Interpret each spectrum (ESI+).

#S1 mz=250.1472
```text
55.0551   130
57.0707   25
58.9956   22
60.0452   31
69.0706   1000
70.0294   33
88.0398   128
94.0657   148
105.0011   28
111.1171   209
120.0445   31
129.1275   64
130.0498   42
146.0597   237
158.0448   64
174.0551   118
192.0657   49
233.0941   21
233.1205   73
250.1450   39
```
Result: Tentative composition C11H24NO3S+. Confidence 0.59. Observed at 312 s.
Fragment ions: m/z 233.1205 C11H21O3S+ loss of NH3; m/z 130.0498 C5H8NO3+ loss of C6H16S; m/z 129.1275 C8H17O+ loss of C3H7NO2S; m/z 111.1171 C8H15+ loss of C3H9NO3S; m/z 94.0657 C6H8N+ loss of C5H16O3S; m/z 88.0398 C3H6NO2+ loss of C8H18OS; m/z 69.0706 C5H9+ loss of C6H15NO3S; m/z 55.0551 C4H7+ loss of C7H17NO3S
Candidates for C11H23NO3S [M+H]+, with the chance of each: 2-amino-3-(8-hydroxyoctylsulfanyl)propanoic acid, NC(CSCCCCCCCCO)C(=O)O: 0.38; something else: 0.62

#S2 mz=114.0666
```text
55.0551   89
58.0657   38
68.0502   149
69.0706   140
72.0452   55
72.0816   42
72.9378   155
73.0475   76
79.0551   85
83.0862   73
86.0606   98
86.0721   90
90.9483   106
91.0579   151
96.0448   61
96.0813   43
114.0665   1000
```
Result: Ion formula C4H8N3O+; adduct and structure open. This scan alone may not settle the call. Observed at 312 s.

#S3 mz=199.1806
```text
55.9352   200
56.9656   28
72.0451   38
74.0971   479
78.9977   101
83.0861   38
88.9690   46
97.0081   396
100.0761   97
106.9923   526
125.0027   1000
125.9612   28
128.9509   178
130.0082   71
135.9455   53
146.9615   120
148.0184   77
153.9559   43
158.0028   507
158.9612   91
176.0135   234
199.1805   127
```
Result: Tentative composition C11H23N2O+. This scan alone may not settle the call. Some main peaks are unassigned, so the spectrum may be mixed. Observed at 310 s.

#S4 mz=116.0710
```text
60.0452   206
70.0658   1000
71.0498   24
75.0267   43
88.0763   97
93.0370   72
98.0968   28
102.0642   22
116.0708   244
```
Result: Tentatively Proline, O=C(O)C1CCCN1 (C5H9NO2, [M+H]+). Confidence 0.63. Observed at 311 s.
Fragment ions: m/z 116.0708 C5H10NO2+ (precursor); m/z 88.0763 C4H10NO+ loss of CO; m/z 70.0658 C4H8N+ loss of CH2O2; m/z 60.0452 C2H6NO+ loss of C3H4O
Candidates for C5H9NO2 [M+H]+, with the chance of each: Proline, O=C(O)C1CCCN1: 0.63; something else: 0.37

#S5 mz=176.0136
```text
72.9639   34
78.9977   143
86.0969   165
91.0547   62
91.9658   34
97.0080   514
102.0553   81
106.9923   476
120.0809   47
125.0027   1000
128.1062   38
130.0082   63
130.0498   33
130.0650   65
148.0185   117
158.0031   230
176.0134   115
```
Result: Mass differences fit H2O to 158.0031, CO to 148.0185. No formula scored well. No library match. Observed at 310 s.

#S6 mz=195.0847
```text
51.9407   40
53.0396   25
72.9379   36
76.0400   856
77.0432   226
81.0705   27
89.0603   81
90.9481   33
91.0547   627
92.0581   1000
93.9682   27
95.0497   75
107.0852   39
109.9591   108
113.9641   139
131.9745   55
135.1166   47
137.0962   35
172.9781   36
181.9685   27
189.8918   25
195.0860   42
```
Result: No formula scored well. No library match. Observed at 310 s.

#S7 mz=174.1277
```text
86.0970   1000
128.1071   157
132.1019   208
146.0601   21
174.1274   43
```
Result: Ion formula C12H16N+; adduct and structure open. This scan alone may not settle the call. Confidence 0.98. Observed at 311 s.
Fragment ions: m/z 174.1274 C12H16N+ (precursor); m/z 86.0970 C5H12N+ loss of C7H4
Candidates for C12H15N [M+H]+, with the chance of each: 2,2,4-Trimethyl-1,2-dihydroquinoline, CC1=CC(C)(C)Nc2ccccc21: 0.17; something else: 0.83

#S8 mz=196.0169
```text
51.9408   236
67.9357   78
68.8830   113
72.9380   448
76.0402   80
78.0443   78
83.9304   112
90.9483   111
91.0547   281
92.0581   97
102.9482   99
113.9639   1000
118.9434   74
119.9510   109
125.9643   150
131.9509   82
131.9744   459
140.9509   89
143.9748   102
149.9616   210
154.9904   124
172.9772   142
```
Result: Likely inorganic or metal-containing ion. Confidence 0.80. Observed at 310 s.

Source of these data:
Instrument: Q Exactive
Preparation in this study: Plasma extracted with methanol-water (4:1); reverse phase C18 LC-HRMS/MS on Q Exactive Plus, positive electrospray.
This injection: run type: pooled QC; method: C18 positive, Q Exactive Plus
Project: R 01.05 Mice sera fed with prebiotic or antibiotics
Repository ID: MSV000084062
